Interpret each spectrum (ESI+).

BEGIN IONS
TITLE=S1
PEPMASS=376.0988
243.0806 65
177.0689 63 C7H14O3P+
176.1208 66
173.0607 80
152.0586 132
137.0677 73
136.0643 999
120.0891 83
112.0881 66 C5H10N3+
110.0775 128
102.0579 63
98.9832 113
86.0996 89
85.0346 76
END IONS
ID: Likely formula C12H18N5O7P ([M+H]+, ion C12H19N5O7P+). A better scan would help confirm this. (p = 0.72). Observed at 1.7 min.
Candidates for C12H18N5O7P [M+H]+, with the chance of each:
- CCOP(=O)(O)OCC1OC(n2cnc3c(N)ncnc32)C(O)C1O (0.19)
- none of these (0.81)

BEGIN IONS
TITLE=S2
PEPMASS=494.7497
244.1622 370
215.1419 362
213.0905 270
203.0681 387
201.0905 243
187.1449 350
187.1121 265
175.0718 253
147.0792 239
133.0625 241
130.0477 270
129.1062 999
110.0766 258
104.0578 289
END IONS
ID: Unassigned. Observed at 2.8 min.

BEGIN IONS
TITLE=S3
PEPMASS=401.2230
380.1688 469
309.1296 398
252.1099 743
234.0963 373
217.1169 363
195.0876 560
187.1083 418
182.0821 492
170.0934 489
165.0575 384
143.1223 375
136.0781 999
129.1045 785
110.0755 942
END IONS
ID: Unassigned. Observed at 2.7 min.

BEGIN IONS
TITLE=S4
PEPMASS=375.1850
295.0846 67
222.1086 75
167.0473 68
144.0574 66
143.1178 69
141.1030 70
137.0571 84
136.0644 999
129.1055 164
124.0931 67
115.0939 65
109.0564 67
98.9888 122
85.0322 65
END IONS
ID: Low-mass fragments fit 141.1030 C7H13N2O+. Observed at 1.7 min.

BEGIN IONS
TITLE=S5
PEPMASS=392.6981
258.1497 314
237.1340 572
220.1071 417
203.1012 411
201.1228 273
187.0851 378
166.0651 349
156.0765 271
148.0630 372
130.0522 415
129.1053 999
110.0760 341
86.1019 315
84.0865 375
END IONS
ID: No annotation. Observed at 2.8 min.

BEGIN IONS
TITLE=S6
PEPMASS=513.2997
299.1758 93
281.1585 108 C8H21N6O5+
227.1031 70 C10H15N2O4+
215.1401 431 C10H19N2O3+
187.1182 79
186.1258 752
185.0919 115 C8H13N2O3+
169.1023 141 C13H13+
143.0815 97 C6H11N2O2+
141.1077 74
130.1081 69
129.1059 999
110.0744 97
84.0875 165
END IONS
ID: Likely formula C23H40N6O7 ([M+H]+, ion C23H41N6O7+). (p = 0.75). Observed at 2.5 min.
Candidates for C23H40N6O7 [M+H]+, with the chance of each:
- CC(=O)NC(C)C(=O)NCC(=O)NC(CCCCN)C(=O)N1CCCC1C(=O)NC(C(=O)O)C(C)C (in silico) (0.13)
- none of these (0.87)

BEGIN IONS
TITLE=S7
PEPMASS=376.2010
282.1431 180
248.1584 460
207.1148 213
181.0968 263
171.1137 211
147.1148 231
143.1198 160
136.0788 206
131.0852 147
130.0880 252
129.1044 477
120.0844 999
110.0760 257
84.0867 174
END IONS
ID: Low-mass fragments fit 171.1137 C8H15N2O2+. Observed at 2.8 min.

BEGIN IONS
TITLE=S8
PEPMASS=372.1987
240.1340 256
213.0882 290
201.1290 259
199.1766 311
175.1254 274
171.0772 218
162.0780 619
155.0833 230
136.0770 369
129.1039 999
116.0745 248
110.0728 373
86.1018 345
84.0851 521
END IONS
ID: Low-mass fragments fit 171.0772 C7H11N2O3+, 162.0780 C7H8N5+. Observed at 2.8 min.

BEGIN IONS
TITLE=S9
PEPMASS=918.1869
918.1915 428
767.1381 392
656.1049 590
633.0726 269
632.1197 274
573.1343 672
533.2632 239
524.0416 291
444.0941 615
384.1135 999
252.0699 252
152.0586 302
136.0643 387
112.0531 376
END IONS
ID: Tentative composition C29H38N13O18P2+. (p = 0.59). Observed at 2.4 min.
Candidates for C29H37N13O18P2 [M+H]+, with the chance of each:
- Nc1ccn(C2OC(COP(=O)(O)OC3C(CO)OC(n4cnc5c(N)ncnc54)C3O)C(OP(=O)(O)OCC3OC(n4cnc5c(=O)[nH]c(N)nc54)C(O)C3O)C2O)c(=O)n1 (0.15)
- Nc1ccn(C2OC(CO)C(OP(=O)(O)OCC3OC(n4cnc5c(N)ncnc54)C(O)C3OP(=O)(O)OCC3OC(n4cnc5c(=O)[nH]c(N)nc54)C(O)C3O)C2O)c(=O)n1 (0.05)
- Nc1ccn(C2OC(COP(=O)(O)OC3C(CO)OC(n4cnc5c(N)ncnc54)C3OP(=O)(O)OCC3OC(n4cnc5c(=O)[nH]c(N)nc54)C(O)C3O)C(O)C2O)c(=O)n1 (0.05)
- Nc1ccn(C2OC(COP(=O)(O)OC3C(COP(=O)(O)OC4C(CO)OC(n5cnc6c(N)ncnc65)C4O)OC(n4cnc5c(=O)[nH]c(N)nc54)C3O)C(O)C2O)c(=O)n1 (0.05)
- none of these (0.70)

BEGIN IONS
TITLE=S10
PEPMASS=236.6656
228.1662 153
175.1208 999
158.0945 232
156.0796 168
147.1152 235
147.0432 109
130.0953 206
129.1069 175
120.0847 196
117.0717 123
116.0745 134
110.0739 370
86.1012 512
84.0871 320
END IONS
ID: Unassigned. Observed at 2.7 min.

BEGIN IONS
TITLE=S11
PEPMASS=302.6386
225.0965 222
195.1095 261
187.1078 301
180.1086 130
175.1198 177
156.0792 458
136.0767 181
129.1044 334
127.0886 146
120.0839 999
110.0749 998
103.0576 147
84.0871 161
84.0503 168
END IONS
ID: Unknown. Observed at 2.7 min.

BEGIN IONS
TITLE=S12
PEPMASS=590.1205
588.3481 129
348.0657 150
279.1313 96
243.1322 92
227.0647 111
224.1318 110
215.1407 143 C10H19N2O3+
188.0724 101
169.1021 93 C13H13+
152.0590 999
137.0690 137
136.0666 156
135.0364 114
127.0766 135 C7H11O2+
END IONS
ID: Tentatively Nc1nc2c(ncn2C2OC(CO)C(OP(=O)(O)OCC3OC(n4ccc(=O)[nH]c4=O)C(O)C3O)C2O)c(=O)[nH]1 or a related isomer (C19H24N7O13P, [M+H]+). Likely class: Purine nucleotides. (p = 0.50). Observed at 2.3 min.
Candidates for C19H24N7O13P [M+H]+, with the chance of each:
- Nc1nc2c(ncn2C2OC(CO)C(OP(=O)(O)OCC3OC(n4ccc(=O)[nH]c4=O)C(O)C3O)C2O)c(=O)[nH]1 (0.16)
- N=c1nc(O)c2ncn(C3OC(COP(=O)(O)OC4C(O)C(CO)OC4n4ccc(O)nc4=O)C(O)C3O)c2[nH]1 (0.14)
- Nc1nc2c(ncn2C2OC(COP(=O)(O)OC3C(CO)OC(n4ccc(=O)[nH]c4=O)C3O)C(O)C2O)c(=O)[nH]1 (0.08)
- Nc1nc2c(ncn2C2OC(CO)C(O)C2OP(=O)(O)OC2C(CO)OC(n3ccc(=O)[nH]c3=O)C2O)c(=O)[nH]1 (0.03)
- Nc1nc2c(ncn2C2OC(CO)C(OP(=O)(O)OC3C(CO)OC(n4ccc(=O)[nH]c4=O)C3O)C2O)c(=O)[nH]1 (0.03)
- none of these (0.56)

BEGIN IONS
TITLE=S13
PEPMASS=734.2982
734.3063 418 C29H48N7O13S+ precursor
732.3667 189
373.1786 145
362.1433 171
345.1337 142
258.1448 122
244.1274 510
227.1106 171
226.1168 544
213.0854 377
195.1127 119 C10H15N2O2+
187.1044 217
185.0953 173 C11H11N3+•
129.1041 999
END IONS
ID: Likely formula C29H47N7O13S ([M+H]+, ion C29H48N7O13S+). A better scan would help confirm this. (p = 0.88). Observed at 2.8 min.

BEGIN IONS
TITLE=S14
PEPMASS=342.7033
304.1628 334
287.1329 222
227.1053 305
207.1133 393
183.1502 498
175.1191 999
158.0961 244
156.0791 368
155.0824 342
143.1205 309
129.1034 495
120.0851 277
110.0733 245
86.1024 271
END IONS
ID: Low-mass fragments fit 129.1034 C6H13N2O+. Observed at 2.6 min.

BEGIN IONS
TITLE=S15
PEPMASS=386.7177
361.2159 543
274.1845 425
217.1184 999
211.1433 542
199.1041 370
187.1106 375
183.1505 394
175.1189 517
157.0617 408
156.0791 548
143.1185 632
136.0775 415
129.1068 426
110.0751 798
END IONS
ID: Low-mass fragments fit 157.0617 C6H9N2O3+, 143.1185 C7H15N2O+. Observed at 2.8 min.

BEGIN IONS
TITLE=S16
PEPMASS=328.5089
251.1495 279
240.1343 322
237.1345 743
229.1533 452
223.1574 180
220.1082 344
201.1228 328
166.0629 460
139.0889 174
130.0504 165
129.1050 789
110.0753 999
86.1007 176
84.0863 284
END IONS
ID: Unassigned. Observed at 2.8 min.

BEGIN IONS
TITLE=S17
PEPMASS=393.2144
244.1640 157
213.0237 76
208.0943 121
199.0774 80
187.1505 89
175.1213 83
166.0744 147 C8H10N2O2+•
157.1021 78 C12H13+
152.1080 93 C9H14NO+
152.0590 999 C7H8N2O2+•
147.1179 109 C11H15+
141.1027 72 C7H13N2O+
131.1172 155
130.0684 75
END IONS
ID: Tentative composition C24H29N2O3+. (p = 0.54). Observed at 2.1 min.
Candidates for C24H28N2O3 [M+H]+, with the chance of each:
- CCC1(C(=O)O)CC1C(=O)N1CCN(C(c2ccccc2)c2ccccc2)CC1 (0.16)
- none of these (0.84)

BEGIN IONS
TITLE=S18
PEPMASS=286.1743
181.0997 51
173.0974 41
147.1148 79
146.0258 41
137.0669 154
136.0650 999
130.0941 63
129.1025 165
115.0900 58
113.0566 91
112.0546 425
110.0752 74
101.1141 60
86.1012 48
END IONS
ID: Tentative composition C13H24N3O4+. The call may need more than this one scan. Some main peaks are unassigned, so the spectrum may be mixed. Observed at 1.7 min.

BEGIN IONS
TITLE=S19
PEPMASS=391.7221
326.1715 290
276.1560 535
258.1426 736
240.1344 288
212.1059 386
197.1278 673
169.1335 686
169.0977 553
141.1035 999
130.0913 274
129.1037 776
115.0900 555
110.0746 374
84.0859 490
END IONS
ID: Low-mass fragments fit 169.0977 C8H13N2O2+, 141.1035 C7H13N2O+. Observed at 2.4 min.

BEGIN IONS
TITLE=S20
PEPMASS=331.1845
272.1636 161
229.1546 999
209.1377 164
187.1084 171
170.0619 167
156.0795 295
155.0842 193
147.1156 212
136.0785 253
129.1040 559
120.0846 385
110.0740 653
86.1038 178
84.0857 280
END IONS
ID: Not annotated. Observed at 2.7 min.

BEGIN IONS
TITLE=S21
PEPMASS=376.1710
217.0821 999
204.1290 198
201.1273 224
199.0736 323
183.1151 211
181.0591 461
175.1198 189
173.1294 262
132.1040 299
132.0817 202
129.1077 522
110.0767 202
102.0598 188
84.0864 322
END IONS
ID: Low-mass fragments fit 173.1294 C8H17N2O2+, 132.0817 C9H10N+. Observed at 2.4 min.

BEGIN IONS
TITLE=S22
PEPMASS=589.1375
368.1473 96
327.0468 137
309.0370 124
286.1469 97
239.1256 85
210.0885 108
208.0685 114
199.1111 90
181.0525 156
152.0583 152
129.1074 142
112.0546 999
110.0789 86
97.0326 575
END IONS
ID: Tentative composition C19H26N8O12P+. Some main peaks are unassigned, so the spectrum may be mixed. Observed at 1.5 min.

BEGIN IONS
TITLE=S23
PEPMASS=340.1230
209.0843 87
208.0839 766 C8H10N5O2+
190.0747 305 C10H10N2O2+•
186.0959 91
162.0913 76 C10H12NO+
148.0637 999 C8H8N2O+•
136.0658 650
129.1038 71
120.0785 68
119.0502 74 C8H7O+
113.0802 67
110.0749 182
85.0353 64
84.0814 74 C5H10N+
END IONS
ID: Tentative composition C13H18N5O6+. (p = 0.56). Observed at 2.4 min.

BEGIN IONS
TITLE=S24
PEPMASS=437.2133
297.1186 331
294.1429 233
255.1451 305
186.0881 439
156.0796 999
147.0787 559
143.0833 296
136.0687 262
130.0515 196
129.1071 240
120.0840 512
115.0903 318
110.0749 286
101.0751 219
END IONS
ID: No confident match or formula. Observed at 2.5 min.

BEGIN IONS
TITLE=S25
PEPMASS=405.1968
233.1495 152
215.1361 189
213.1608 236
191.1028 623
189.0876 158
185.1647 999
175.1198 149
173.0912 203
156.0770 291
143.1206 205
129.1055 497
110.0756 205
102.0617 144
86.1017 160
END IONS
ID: Low-mass fragments fit 156.0770 C6H10N3O2+. Observed at 2.6 min.

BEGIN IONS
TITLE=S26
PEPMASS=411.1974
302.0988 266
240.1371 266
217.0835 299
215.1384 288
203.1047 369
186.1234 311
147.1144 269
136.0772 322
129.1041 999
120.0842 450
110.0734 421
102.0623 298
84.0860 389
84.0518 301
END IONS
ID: Unknown. Observed at 2.7 min.

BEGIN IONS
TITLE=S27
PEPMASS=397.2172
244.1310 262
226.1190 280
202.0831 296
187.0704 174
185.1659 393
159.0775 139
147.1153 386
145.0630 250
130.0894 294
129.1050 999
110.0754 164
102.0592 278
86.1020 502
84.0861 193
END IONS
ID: Low-mass fragments fit 159.0775 C6H11N2O3+. Observed at 2.6 min.

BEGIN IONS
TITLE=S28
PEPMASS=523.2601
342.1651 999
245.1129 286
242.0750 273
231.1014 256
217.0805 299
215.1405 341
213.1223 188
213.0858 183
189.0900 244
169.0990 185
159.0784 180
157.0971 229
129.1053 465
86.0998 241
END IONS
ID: No annotation. Observed at 2.8 min.

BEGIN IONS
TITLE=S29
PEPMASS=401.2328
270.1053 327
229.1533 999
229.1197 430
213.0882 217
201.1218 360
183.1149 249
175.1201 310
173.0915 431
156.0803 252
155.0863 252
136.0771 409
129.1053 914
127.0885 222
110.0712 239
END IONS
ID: Low-mass fragments fit 155.0863 C12H11+, 110.0712 C5H8N3+. Commonly read as 110.0712 (histidine immonium), though other structures fit. Observed at 2.8 min.

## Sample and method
Organism or sample type: Mus musculus
Instrument: maXis 4G
Treatment: taurocholic acid gavage
Extract: methanol-water (7:3)
Material: duodenum
Dataset: Bile acids gavage experiment
